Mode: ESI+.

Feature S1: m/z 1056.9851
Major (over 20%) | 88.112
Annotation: Tentative composition C68H130NO6+. Retention time: 18.3 min. CE 25.

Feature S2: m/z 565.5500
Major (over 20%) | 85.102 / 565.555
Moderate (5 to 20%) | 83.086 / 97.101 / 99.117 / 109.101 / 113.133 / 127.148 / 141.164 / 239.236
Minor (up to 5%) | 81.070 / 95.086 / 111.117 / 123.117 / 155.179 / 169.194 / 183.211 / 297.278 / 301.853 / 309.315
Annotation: Small ions: 141.164 C10H21+, 127.148 C9H19+, 113.133 C8H17+, 109.101 C8H13+, 99.117 C7H15+, 97.101 C7H13+, 85.102 C6H13+, 83.086 C6H11+. Formula: undetermined. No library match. Retention time: 18.3 min. CE 25.

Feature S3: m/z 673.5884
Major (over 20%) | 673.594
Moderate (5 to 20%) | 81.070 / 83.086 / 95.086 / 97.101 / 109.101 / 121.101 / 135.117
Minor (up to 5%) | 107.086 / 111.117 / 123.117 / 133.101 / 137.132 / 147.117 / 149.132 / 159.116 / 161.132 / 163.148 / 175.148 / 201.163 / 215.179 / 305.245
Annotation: Small ions: 163.148 C12H19+, 161.132 C12H17+, 159.116 C12H15+, 149.132 C11H17+, 147.117 C11H15+, 137.132 C10H17+, 135.117 C10H15+, 133.101 C10H13+, 123.117 C9H15+, 121.101 C9H13+, 111.117 C8H15+, 109.101 C8H13+, 107.086 C8H11+, 97.101 C7H13+, 95.086 C7H11+, 83.086 C6H11+, 81.070 C6H9+. Candidate ion formulas, none certain: C47H77O2+ 0.42. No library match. Retention time: 18.3 min. CE 25.

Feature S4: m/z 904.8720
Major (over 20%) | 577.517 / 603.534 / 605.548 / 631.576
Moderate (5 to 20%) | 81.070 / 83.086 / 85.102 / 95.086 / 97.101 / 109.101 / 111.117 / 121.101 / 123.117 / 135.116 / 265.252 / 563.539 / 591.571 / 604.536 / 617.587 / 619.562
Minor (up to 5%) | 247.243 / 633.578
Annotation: Small ions: 123.117 C9H15+, 121.101 C9H13+, 111.117 C8H15+, 109.101 C8H13+, 97.101 C7H13+, 95.086 C7H11+, 85.102 C6H13+, 83.086 C6H11+, 81.070 C6H9+. Formula: undetermined. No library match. Retention time: 18.3 min. CE 25.

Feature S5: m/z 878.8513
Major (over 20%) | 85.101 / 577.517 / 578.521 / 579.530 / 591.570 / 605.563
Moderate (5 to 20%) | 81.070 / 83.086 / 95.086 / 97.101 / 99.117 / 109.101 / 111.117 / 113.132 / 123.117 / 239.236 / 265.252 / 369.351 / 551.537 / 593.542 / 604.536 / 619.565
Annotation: The ion is C56H112NO5+. This scan alone may not settle the call. Retention time: 18.3 min. CE 25.

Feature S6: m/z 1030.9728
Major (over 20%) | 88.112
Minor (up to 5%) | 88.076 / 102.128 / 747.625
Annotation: Tentative composition C66H128NO6+. Retention time: 18.3 min. CE 25.

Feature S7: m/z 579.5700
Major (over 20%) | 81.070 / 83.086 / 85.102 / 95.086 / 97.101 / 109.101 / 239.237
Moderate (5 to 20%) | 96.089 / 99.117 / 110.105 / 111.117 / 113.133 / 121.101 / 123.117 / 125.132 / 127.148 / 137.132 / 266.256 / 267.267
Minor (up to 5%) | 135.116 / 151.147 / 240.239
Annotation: Candidate ion formulas, none certain: C38H75O3+ 0.91. If right, neutral C38H74O3, [M+H]+. Assuming C38H75O3+: peaks explained: 239.237 C16H31O+, 137.132 C10H17+, 127.148 C9H19+, 125.132 C9H17+, 123.117 C9H15+, 121.101 C9H13+, 113.133 C8H17+, 111.117 C8H15+, 109.101 C8H13+, 99.117 C7H15+, 97.101 C7H13+, 95.086 C7H11+, 85.102 C6H13+, 83.086 C6H11+, 81.070 C6H9+. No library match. The spectrum may be mixed. Retention time: 18.3 min. CE 25.

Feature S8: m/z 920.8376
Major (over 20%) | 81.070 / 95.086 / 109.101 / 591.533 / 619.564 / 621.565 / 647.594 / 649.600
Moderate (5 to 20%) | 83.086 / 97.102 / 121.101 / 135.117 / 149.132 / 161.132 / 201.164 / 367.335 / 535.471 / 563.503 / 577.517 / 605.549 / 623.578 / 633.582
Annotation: Small ions: 161.132 C12H17+, 149.132 C11H17+, 135.117 C10H15+, 121.101 C9H13+, 109.101 C8H13+, 97.102 C7H13+, 95.086 C7H11+, 83.086 C6H11+, 81.070 C6H9+. Formula: undetermined. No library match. Retention time: 18.3 min. CE 25.

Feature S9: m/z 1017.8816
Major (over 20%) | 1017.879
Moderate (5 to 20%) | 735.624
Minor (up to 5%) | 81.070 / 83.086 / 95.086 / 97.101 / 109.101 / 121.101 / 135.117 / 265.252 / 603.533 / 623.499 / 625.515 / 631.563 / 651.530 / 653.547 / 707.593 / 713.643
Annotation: Tentative composition C65H118NaO6+. Retention time: 18.3 min. CE 25.
Annotated peaks: 1017.879: C65H118NaO6+ (precursor); 735.624: C47H84NaO4+; 707.593: C45H80NaO4+; 653.547: C41H74NaO4+; 631.563: C39H76NaO4+; 625.515: C39H70NaO4+; 603.533: C37H72NaO4+; 265.252: C18H33O+; 135.117: C10H15+; 121.101: C9H13+; 109.101: C8H13+; 97.101: C7H13+; 95.086: C7H11+; 83.086: C6H11+; 81.070: C6H9+

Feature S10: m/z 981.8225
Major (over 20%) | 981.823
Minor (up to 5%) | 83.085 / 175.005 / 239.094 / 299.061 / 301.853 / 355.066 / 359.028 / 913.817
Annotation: Tentative composition C61H114KO6+. Another ion of the same compound would help confirm this. Retention time: 18.3 min. CE 25.

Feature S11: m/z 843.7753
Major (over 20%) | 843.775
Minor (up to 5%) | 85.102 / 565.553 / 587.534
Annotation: Tentative composition C53H104NaO5+. Retention time: 18.3 min. CE 25.

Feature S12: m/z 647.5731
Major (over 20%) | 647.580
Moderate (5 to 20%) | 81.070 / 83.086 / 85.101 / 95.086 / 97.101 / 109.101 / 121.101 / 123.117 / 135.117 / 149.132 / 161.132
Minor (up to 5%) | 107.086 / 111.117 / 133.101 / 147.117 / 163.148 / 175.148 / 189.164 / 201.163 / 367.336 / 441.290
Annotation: Candidate ion formulas, none certain: C45H75O2+ 0.58. Assuming C45H75O2+: fragment formulas: 367.336 C27H43+, 201.163 C15H21+, 189.164 C14H21+, 175.148 C13H19+, 163.148 C12H19+, 161.132 C12H17+, 149.132 C11H17+, 147.117 C11H15+, 135.117 C10H15+, 133.101 C10H13+, 123.117 C9H15+, 121.101 C9H13+, 111.117 C8H15+, 109.101 C8H13+, 107.086 C8H11+, 97.101 C7H13+, 95.086 C7H11+, 85.101 C6H13+, 83.086 C6H11+, 81.070 C6H9+. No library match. Retention time: 18.3 min. CE 25.

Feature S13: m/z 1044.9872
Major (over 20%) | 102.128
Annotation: Tentative composition C67H130NO6+. Retention time: 18.3 min. CE 25.

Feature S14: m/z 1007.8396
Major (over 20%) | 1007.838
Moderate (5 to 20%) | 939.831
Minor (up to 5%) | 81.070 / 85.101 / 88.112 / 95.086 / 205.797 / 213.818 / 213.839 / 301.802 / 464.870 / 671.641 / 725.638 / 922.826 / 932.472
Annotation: The ion is C63H116KO6+. Another ion of the same compound would help confirm this. Retention time: 18.3 min. CE 25.

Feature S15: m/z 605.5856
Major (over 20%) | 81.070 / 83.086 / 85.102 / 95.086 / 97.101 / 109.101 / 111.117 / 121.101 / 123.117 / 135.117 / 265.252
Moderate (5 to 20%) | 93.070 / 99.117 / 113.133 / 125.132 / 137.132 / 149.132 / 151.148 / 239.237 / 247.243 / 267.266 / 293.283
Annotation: Candidate ion formulas, none certain: C40H77O3+ 0.91. If right, neutral C40H76O3, [M+H]+. Assuming C40H77O3+: assigned ions: 293.283 C20H37O+, 265.252 C18H33O+, 247.243 C18H31+, 239.237 C16H31O+, 151.148 C11H19+, 149.132 C11H17+, 137.132 C10H17+, 135.117 C10H15+, 125.132 C9H17+, 123.117 C9H15+, 121.101 C9H13+, 113.133 C8H17+, 111.117 C8H15+, 109.101 C8H13+, 99.117 C7H15+, 97.101 C7H13+, 95.086 C7H11+, 93.070 C7H9+, 85.102 C6H13+, 83.086 C6H11+, 81.070 C6H9+. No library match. The spectrum may be mixed. Retention time: 18.3 min. CE 25.

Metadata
Species: Homo sapiens
Acquired on: ABI Sciex 6600 TripleTOF
Material: Cultured cells
Strain: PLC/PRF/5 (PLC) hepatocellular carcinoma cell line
Genotype: wild type
Sample: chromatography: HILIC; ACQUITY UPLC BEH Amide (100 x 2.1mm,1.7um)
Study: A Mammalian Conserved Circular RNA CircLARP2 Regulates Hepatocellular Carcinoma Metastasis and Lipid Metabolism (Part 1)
